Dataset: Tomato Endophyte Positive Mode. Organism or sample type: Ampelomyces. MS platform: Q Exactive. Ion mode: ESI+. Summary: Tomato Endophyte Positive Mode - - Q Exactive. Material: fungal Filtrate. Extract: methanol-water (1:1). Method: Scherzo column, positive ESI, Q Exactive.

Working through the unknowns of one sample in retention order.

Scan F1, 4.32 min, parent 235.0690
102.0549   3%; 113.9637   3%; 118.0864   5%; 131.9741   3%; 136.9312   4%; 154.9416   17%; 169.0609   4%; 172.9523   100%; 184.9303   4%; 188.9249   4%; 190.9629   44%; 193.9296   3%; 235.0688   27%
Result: Ion formula C9H12N2NaO4+; adduct and structure open. Another ion of the same compound would help confirm this. Some main peaks are unassigned, so the spectrum may be mixed.

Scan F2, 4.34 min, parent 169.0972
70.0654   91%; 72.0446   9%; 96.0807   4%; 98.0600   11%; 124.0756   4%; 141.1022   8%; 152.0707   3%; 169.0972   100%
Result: Likely Cyclo(-Ala-Pro), CC1N=C(O)C2CCCN2C1=O (C8H12N2O2, [M+H]+). Likely class: Carboxylic acids and derivatives.
Peak assignments: 70.0654 C4H8N+ pyrrolinium (proline/pyrrolidine immonium); 72.0446 C3H6NO+ (C5H7NO lost); 96.0807 C6H10N+ (C2H3NO2 lost); 98.0600 C5H8NO+ (C3H5NO lost); 141.1022 C7H13N2O+ (CO lost); 169.0972 precursor
Possible structures for C8H12N2O2 [M+H]+ (probability): Cyclo(-Ala-Pro), CC1N=C(O)C2CCCN2C1=O (0.71); none of these (0.29)

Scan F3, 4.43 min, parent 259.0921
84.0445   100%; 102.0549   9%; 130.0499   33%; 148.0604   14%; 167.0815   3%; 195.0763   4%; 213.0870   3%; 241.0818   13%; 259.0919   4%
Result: [M+H-H2O]+ of C10H16N2O7; a weak lead is Glu-glu, NC(CCC(=O)O)C(=O)NC(CCC(=O)O)C(=O)O or something close to it. Likely class: Carboxylic acids and derivatives.
Peak assignments: 84.0445 C4H6NO+; 102.0549 C4H8NO2+; 130.0499 C5H8NO3+; 148.0604 C5H10NO4+; 195.0763 C9H11N2O3+ (CH2O2 + H2O lost); 241.0818 C10H13N2O5+ (H2O lost); 259.0919 precursor
Possible structures (probability): Glu-glu, NC(CCC(=O)O)C(=O)NC(CCC(=O)O)C(=O)O as [M+H-H2O]+ (0.36); PyroGlu-Glu, O=C(O)CCC(NC(=O)C1CCC(=O)N1)C(=O)O as [M+H]+ (0.17); .gamma.-Glutamyl-L-glutamic Acid, NC(CCC(=O)NC(CCC(=O)O)C(=O)O)C(=O)O as [M+H-H2O]+ (0.08); none of these (0.39)

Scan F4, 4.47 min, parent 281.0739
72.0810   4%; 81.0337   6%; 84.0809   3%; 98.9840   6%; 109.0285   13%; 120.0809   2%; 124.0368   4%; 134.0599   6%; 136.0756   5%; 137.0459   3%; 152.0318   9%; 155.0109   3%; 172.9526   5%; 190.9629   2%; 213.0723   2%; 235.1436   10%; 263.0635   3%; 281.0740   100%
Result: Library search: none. No formula scored well. Losses from the precursor: H2O to 263.0635, C5H7NO3 to 152.0318. By mass alone: 137.0459 C5H5N4O+, 109.0285 C6H5O2+, 84.0809 C5H10N+, 81.0337 C5H5O+, 72.0810 C4H10N+.

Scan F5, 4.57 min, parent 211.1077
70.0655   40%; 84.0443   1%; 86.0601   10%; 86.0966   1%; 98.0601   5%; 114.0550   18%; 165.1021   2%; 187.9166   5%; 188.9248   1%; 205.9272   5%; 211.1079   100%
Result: [M+H]+ of C10H14N2O3; a weak lead is Cyclic-Pro-hyp, O=C1C2CC(O)CN2C(=O)C2CCCN12 or something close to it.
Peak assignments: 70.0655 C4H8N+; 86.0601 C4H8NO+; 98.0601 C5H8NO+; 114.0550 C5H8NO2+ (C5H7NO lost); 165.1021 C9H13N2O+ (CH2O2 lost); 211.1079 precursor
Possible structures for C10H14N2O3 [M+H]+ (probability): Cyclic-Pro-hyp, O=C1C2CC(O)CN2C(=O)C2CCCN12 (0.54); C=CCC1C(=O)N2CCCC2C(=O)N1O (0.06); none of these (0.40)

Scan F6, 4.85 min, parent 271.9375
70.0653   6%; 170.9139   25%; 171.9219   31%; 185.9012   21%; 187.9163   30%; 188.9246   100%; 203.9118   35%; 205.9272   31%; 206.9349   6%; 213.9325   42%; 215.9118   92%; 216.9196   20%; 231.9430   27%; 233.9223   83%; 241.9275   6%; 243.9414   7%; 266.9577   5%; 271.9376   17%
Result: Reads as inorganic or metal-containing ion.

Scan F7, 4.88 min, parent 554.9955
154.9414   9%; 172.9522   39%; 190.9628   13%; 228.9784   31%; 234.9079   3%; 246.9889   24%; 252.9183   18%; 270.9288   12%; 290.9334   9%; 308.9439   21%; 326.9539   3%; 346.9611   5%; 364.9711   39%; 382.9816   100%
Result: Reads as inorganic or metal-containing ion.

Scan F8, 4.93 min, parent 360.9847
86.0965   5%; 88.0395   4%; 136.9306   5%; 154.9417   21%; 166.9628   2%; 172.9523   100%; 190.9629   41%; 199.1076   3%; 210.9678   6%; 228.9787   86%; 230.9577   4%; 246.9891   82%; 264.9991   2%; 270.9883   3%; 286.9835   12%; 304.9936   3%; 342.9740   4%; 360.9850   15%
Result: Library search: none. No formula scored well. Losses from the precursor: C2H2O3 to 286.9835. By mass alone: 86.0965 C5H12N+.

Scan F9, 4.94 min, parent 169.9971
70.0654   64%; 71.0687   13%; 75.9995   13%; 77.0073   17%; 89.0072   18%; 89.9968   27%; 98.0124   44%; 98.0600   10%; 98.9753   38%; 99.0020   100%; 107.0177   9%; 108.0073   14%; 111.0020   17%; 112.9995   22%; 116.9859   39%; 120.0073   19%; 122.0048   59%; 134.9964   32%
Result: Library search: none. No formula scored well.

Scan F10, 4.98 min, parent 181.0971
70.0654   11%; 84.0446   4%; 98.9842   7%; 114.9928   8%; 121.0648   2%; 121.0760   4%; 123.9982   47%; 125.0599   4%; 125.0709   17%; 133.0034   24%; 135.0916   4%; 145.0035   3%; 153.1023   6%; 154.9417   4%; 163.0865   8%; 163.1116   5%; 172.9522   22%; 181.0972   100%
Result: Best ion formula, uncertain: C9H13N2O2+.

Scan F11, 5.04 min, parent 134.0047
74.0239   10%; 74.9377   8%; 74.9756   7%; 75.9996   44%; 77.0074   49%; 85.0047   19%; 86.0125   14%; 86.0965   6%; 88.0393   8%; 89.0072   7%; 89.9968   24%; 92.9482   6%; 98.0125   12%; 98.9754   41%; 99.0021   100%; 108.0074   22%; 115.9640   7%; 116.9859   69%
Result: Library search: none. No formula scored well.

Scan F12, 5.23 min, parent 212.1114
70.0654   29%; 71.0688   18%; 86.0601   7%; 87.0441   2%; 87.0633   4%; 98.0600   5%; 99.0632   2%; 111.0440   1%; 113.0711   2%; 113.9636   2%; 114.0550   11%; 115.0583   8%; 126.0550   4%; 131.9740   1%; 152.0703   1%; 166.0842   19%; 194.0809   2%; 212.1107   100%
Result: [M+H]+ of C10H14N2O3; a weak lead is Cyclic-Pro-hyp, O=C1C2CC(O)CN2C(=O)C2CCCN12 or something close to it. What was isolated is the M+1 isotope of that ion.

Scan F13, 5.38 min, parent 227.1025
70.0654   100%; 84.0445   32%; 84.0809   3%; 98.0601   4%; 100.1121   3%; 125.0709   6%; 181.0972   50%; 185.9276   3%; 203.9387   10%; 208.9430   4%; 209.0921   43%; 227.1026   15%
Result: [M+H]+ of C10H14N2O4; a weak lead is Cyclo(Pro-Glu), O=C(O)CCC1NC(=O)C2CCCN2C1=O or something close to it.
Peak assignments: 70.0654 C4H8N+; 84.0445 C4H6NO+; 98.0601 C5H8NO+; 125.0709 C6H9N2O+; 181.0972 C9H13N2O2+ (CH2O2 lost); 209.0921 C10H13N2O3+ (H2O lost); 227.1026 precursor
Possible structures for C10H14N2O4 [M+H]+ (probability): Cyclo(Pro-Glu), O=C(O)CCC1NC(=O)C2CCCN2C1=O (0.63); CC(C(=O)O)N1CC(=O)N2CCCC2C1=O (0.04); none of these (0.33)

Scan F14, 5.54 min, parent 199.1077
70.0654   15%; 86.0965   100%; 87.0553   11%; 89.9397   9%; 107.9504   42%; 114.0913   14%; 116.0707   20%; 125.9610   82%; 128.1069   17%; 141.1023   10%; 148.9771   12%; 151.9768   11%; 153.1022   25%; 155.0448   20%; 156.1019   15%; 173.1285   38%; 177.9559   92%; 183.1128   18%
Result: Ion formula C9H15N2O3+; adduct and structure open. Some main peaks are unassigned, so the spectrum may be mixed.

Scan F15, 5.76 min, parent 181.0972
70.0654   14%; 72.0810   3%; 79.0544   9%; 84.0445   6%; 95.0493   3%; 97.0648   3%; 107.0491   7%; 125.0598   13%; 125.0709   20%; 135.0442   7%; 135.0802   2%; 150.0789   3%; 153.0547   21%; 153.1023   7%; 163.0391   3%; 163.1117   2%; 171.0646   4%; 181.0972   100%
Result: Ion formula C9H13N2O2+; adduct and structure open. May be an in-source fragment.
Peak assignments: 70.0654 C4H8N+; 72.0810 C4H10N+; 79.0544 C6H7+; 84.0445 C4H6NO+ (C5H7NO lost); 95.0493 C6H7O+ (C3H6N2O lost); 97.0648 C6H9O+ (C3H4N2O lost); 107.0491 C7H7O+ (C2H6N2O lost); 125.0598 C7H9O2+ (C2H4N2 lost); 125.0709 C6H9N2O+ (C3H4O lost); 135.0442 C8H7O2+ (CH6N2 lost); 150.0789 C8H10N2O+•; 153.1023 C8H13N2O+ (CO lost); 181.0972 precursor

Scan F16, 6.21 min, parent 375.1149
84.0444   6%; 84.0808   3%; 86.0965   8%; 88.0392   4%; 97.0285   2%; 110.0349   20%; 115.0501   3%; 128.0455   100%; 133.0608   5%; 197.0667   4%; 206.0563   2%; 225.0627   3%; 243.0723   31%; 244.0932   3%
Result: [M+H]+ of C13H18N4O9; a weak lead is Nc1c(C(=O)NC(CC(=O)O)C(=O)O)ncn1C1OC(CO)C(O)C1O or something close to it.
Peak assignments: 84.0444 C4H6NO+; 86.0965 C5H12N+; 110.0349 C4H4N3O+; 128.0455 C4H6N3O2+; 133.0608 C4H9N2O3+; 243.0723 C8H11N4O5+
Possible structures for C13H18N4O9 [M+H]+ (probability): Nc1c(C(=O)NC(CC(=O)O)C(=O)O)ncn1C1OC(CO)C(O)C1O (0.48); none of these (0.52)

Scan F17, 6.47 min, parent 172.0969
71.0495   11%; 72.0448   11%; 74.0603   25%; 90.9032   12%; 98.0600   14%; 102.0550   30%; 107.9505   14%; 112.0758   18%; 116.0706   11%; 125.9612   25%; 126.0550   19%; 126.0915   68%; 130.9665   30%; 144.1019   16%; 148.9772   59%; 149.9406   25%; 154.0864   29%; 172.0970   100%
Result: Likely formula C8H13NO3 ([M+H]+, ion C8H14NO3+).
Peak assignments: 71.0495 C4H7O+; 72.0448 C3H6NO+; 74.0603 C3H8NO+ (C5H6O2 lost); 98.0600 C5H8NO+ (C3H6O2 lost); 102.0550 C4H8NO2+ (C4H6O lost); 112.0758 C6H10NO+ (C2H4O2 lost); 116.0706 C5H10NO2+ (C3H4O lost); 126.0550 C6H8NO2+ (C2H6O lost); 126.0915 C7H12NO+ (CH2O2 lost); 144.1019 C7H14NO2+ (CO lost); 154.0864 C8H12NO2+ (H2O lost); 172.0970 precursor

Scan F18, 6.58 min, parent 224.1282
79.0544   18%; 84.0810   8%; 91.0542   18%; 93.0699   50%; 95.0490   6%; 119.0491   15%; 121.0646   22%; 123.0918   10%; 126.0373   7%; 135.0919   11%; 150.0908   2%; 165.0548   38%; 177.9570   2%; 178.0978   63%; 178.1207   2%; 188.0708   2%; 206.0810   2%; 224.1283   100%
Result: Ion formula C12H18NO3+; adduct and structure open.
Peak assignments: 79.0544 C6H7+; 84.0810 C5H10N+; 91.0542 C7H7+; 93.0699 C7H9+; 95.0490 C6H7O+; 119.0491 C8H7O+; 121.0646 C8H9O+; 165.0548 C9H9O3+ (C3H9N lost); 224.1283 precursor

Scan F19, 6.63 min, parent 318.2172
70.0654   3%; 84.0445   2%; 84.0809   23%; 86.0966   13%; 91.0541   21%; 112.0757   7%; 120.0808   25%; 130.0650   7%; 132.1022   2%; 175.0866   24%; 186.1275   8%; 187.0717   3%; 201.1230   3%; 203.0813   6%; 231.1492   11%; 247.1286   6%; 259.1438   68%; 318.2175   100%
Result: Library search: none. Candidate ion formulas, none certain: C18H28N3O2+, score 0.47. Losses from the precursor: C3H9N to 259.1438. By mass alone: 130.0650 C9H8N+, 120.0808 C8H10N+, 112.0757 C6H10NO+, 91.0541 C7H7+, 86.0966 C5H12N+, 84.0809 C5H10N+.

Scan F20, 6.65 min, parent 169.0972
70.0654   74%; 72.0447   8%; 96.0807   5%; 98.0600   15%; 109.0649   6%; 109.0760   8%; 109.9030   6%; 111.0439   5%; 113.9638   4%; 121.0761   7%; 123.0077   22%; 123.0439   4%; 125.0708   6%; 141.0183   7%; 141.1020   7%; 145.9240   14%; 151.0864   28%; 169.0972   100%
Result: [M+H]+ of C8H12N2O2; best candidate, uncertain: Cyclo(-Ala-Pro), CC1N=C(O)C2CCCN2C1=O.
Peak assignments: 70.0654 C4H8N+ (C4H5NO2 lost); 72.0447 C3H6NO+ (C5H7NO lost); 96.0807 C6H10N+ (C2H3NO2 lost); 98.0600 C5H8NO+ (C3H5NO lost); 109.0649 C7H9O+ (CH4N2O lost); 109.0760 C6H9N2+ (C2H4O2 lost); 111.0439 C6H7O2+ (C2H6N2 lost); 121.0761 C7H9N2+ (CH4O2 lost); 123.0439 C7H7O2+ (CH6N2 lost); 125.0708 C6H9N2O+ (C2H4O lost); 141.1020 C7H13N2O+ (CO lost); 151.0864 C8H11N2O+ (H2O lost); 169.0972 precursor
Possible structures for C8H12N2O2 [M+H]+ (probability): Cyclo(-Ala-Pro), CC1N=C(O)C2CCCN2C1=O (0.52); N-ethenyl-N-[2-[ethenyl(formyl)amino]ethyl]formamide, C=CN(C=O)CCN(C=C)C=O (0.03); 3-[2-[[(Z)-3-oxoprop-1-enyl]amino]ethylamino]prop-2-enal, O=CC=CNCCNC=CC=O (0.03); none of these (0.42)

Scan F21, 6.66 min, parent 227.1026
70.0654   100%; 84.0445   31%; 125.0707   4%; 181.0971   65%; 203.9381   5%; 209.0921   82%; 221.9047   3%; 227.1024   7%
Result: [M+H]+ of C10H14N2O4; a weak lead is Cyclo(Pro-Glu), O=C(O)CCC1NC(=O)C2CCCN2C1=O or something close to it.
Peak assignments: 70.0654 C4H8N+; 84.0445 C4H6NO+; 125.0707 C6H9N2O+; 181.0971 C9H13N2O2+ (CH2O2 lost); 209.0921 C10H13N2O3+ (H2O lost); 227.1024 precursor
Possible structures for C10H14N2O4 [M+H]+ (probability): Cyclo(Pro-Glu), O=C(O)CCC1NC(=O)C2CCCN2C1=O (0.62); CC(C(=O)O)N1CC(=O)N2CCCC2C1=O (0.04); none of these (0.34)

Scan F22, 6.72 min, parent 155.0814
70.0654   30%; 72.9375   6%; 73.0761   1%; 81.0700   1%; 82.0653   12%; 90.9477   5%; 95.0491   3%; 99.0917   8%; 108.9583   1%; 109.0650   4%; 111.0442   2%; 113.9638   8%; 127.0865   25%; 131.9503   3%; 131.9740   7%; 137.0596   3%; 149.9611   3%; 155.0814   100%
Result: [M+H]+ of C7H10N2O2; a weak lead is Cyclo-prolylglycine, O=C1NCC(=O)N2CCCC12 or something close to it.
Peak assignments: 70.0654 C4H8N+ (C3H3NO2 lost); 73.0761 C3H9N2+ (C4H2O2 lost); 81.0700 C6H9+ (CH2N2O2 lost); 82.0653 C5H8N+ (C2H3NO2 lost); 95.0491 C6H7O+ (CH4N2O lost); 99.0917 C5H11N2+ (C2O2 lost); 111.0442 C6H7O2+ (CH4N2 lost); 127.0865 C6H11N2O+ (CO lost); 155.0814 precursor
Possible structures for C7H10N2O2 [M+H]+ (probability): Cyclo-prolylglycine, O=C1NCC(=O)N2CCCC12 (0.64); none of these (0.36)

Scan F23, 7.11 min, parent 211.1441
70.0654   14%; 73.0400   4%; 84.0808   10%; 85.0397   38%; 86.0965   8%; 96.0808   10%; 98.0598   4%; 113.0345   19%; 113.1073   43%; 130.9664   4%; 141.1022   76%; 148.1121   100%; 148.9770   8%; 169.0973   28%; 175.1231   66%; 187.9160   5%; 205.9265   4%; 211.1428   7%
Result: Likely formula C11H18N2O2 ([M+H]+, ion C11H19N2O2+).
Peak assignments: 70.0654 C4H8N+; 73.0400 C2H5N2O+; 84.0808 C5H10N+; 85.0397 C3H5N2O+; 86.0965 C5H12N+; 96.0808 C6H10N+; 98.0598 C5H8NO+; 113.0345 C4H5N2O2+ (C7H14 lost); 113.1073 C6H13N2+ (C5H6O2 lost); 141.1022 C7H13N2O+ (C4H6O lost); 148.1121 C10H14N+ (CH5NO2 lost); 169.0973 C8H13N2O2+ (C3H6 lost); 175.1231 C11H15N2+ (2 H2O lost); 211.1428 precursor

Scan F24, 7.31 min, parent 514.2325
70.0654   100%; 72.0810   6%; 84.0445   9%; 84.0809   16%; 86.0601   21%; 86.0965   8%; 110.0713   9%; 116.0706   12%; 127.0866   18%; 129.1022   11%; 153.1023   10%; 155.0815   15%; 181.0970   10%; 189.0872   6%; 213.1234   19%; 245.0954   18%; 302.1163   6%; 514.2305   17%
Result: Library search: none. Candidate ion formulas, none certain: C22H36N5O7S+, score 0.11. By mass alone: 155.0815 C7H11N2O2+, 153.1023 C8H13N2O+, 129.1022 C6H13N2O+, 127.0866 C6H11N2O+, 116.0706 C5H10NO2+, 110.0713 C5H8N3+, 86.0965 C5H12N+, 86.0601 C4H8NO+, 84.0809 C5H10N+, 84.0445 C4H6NO+, 72.0810 C4H10N+, 70.0654 C4H8N+.

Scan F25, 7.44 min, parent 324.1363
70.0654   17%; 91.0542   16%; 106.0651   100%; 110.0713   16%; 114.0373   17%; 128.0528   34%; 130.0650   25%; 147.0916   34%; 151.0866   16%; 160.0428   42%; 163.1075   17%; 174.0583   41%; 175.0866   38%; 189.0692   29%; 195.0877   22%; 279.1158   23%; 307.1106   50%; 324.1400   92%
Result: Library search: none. Candidate ion formulas, none certain: C15H22N3O3S+, score 0.82. The first would be C15H21N3O3S as [M+H]+. Assuming C15H22N3O3S+: main product ions: 307.1106 C15H19N2O3S+, 279.1158 C14H19N2O2S+, 189.0692 C7H13N2O2S+, 175.0866 C10H11N2O+, 174.0583 C7H12NO2S+, 163.1075 C6H15N2O3+, 160.0428 C6H10NO2S+, 151.0866 C8H11N2O+, 147.0916 C9H11N2+, 130.0650 C9H8N+, 128.0528 C6H10NS+, 114.0373 C5H8NS+, 110.0713 C5H8N3+, 106.0651 C7H8N+, 91.0542 C7H7+, 70.0654 C4H8N+. Losses from the precursor: NH3 to 307.1106, CH3NO to 279.1158.
